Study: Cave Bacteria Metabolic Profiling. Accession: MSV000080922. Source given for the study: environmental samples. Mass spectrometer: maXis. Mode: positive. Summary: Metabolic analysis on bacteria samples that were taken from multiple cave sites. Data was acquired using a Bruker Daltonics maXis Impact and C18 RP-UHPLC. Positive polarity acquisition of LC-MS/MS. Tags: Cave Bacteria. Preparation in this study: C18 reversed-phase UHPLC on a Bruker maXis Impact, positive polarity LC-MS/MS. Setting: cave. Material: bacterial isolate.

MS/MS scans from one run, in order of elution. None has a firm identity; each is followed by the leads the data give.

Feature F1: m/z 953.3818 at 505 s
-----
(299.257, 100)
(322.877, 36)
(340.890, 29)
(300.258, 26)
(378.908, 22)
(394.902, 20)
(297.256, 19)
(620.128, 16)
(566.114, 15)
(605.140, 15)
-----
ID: Unknown.

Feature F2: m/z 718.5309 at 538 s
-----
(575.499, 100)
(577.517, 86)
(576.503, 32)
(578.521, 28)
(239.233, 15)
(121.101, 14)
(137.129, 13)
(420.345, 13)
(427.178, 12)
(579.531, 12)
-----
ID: Tentatively the lipid PE 34:1 (C39H76NO8P, [M+H]+).
Peaks: 121.101 C9H13+ | 577.517 C37H69O4+

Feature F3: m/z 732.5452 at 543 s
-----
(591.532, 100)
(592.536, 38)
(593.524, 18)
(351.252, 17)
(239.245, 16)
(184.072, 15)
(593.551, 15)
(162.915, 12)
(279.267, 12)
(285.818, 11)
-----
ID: Tentative composition C40H79NO8P+.
Peaks: 184.072 C5H15NO4P+ | 279.267 C19H35O+ | 351.252 C21H35O4+ | 591.532 C38H71O4+ | 593.524 C34H74O5P+ | 593.551 C38H73O4+
